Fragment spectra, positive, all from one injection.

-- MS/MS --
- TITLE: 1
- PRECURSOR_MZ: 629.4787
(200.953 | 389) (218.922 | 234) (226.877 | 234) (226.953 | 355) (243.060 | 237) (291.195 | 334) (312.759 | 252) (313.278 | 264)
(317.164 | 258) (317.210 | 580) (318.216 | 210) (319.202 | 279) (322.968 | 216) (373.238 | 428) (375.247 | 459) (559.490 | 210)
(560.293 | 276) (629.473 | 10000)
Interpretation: Ion formula probably C37H66NaO6+. A better scan would help confirm this. It comes off at 9.1 min.

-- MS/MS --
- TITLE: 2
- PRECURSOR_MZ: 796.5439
(146.984 | 1426) [C4H4O4P+] (158.961 | 451) (184.073 | 10000) (226.951 | 995) (336.927 | 461) (611.461 | 1154) (612.469 | 884) (613.477 | 9604)
(614.402 | 602) (614.484 | 2969) (615.490 | 1898) (735.462 | 505) (736.457 | 540) (737.470 | 5146) [C39H71NaO9P+ (loss of C3H9N)] (738.414 | 858) (738.474 | 2659)
(739.485 | 775) [C39H73NaO9P+ (loss of C3H7N)] (796.547 | 1675) [precursor]
Interpretation: Ion formula probably C42H80NNaO9P+. It comes off at 9.2 min.

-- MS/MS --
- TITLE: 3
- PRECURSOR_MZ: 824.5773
(146.985 | 2939) [C4H4O4P+] (158.960 | 1237) (184.075 | 1003) (216.923 | 2194) (226.950 | 5176) (352.894 | 1122) (481.230 | 1071) [C23H39NaO7P+] (639.500 | 1584)
(641.507 | 10000) (642.504 | 3384) (643.516 | 991) (685.429 | 4460) (686.431 | 2211) (687.440 | 1379) (765.413 | 1692) (765.495 | 4067)
(766.508 | 2644) (824.572 | 2478) [precursor]
Interpretation: Ion formula probably C44H84NNaO9P+. It comes off at 9.9 min.

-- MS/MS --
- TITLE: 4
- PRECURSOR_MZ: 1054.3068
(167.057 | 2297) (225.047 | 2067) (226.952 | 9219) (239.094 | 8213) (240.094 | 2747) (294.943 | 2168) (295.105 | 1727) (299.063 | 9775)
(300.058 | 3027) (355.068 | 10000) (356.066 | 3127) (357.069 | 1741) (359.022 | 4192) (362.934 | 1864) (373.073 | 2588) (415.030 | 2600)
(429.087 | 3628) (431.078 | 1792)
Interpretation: Reads as siloxane background ion. It comes off at 11.0 min.

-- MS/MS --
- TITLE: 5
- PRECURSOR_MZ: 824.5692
(146.982 | 4656) (200.948 | 1635) (216.919 | 1238) (226.949 | 4436) (639.503 | 3879) [C41H67O5+ (loss of C5H16NO4P)] (640.451 | 1328) [C32H67NO9P+ (loss of C14H16)] (640.496 | 2380) (641.512 | 10000)
(642.512 | 3579) (643.497 | 1473) (643.533 | 1268) (763.496 | 1730) (764.492 | 1469) (765.390 | 1333) (765.506 | 5308) [C43H74O9P+ (loss of C3H9N)] (766.503 | 2211) [C42H73NO9P+ (loss of C4H10)]
(767.495 | 1243) (824.578 | 4451)
Interpretation: Probably PC 38:5;O, C46H82NO9P, as [M+H]+. It comes off at 12.1 min.

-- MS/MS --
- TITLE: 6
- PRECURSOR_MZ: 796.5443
(146.985 | 2350) [C4H4O4P+] (158.963 | 855) (184.028 | 790) (184.073 | 10000) (200.954 | 1580) [C4H3NaO6P+] (216.922 | 628) (226.953 | 1687) (611.467 | 1290)
(613.390 | 790) [C33H58O8P+ (loss of C9H22NNaO)] (613.474 | 5923) (614.490 | 2227) (615.480 | 952) (666.497 | 647) (737.473 | 3606) [C39H71NaO9P+ (loss of C3H9N)] (738.423 | 663) (738.470 | 1768) [C38H70NNaO9P+ (loss of C4H10)]
(739.491 | 1055) [C39H73NaO9P+ (loss of C3H7N)] (796.534 | 940)
Interpretation: Ion formula probably C42H80NNaO9P+. It comes off at 12.2 min.

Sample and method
Source given for the study: animalia
Instrument: maXis
Preparation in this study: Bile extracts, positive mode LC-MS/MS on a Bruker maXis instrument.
Method: positive mode LC-MS/MS, maXis
Material: bile
Project: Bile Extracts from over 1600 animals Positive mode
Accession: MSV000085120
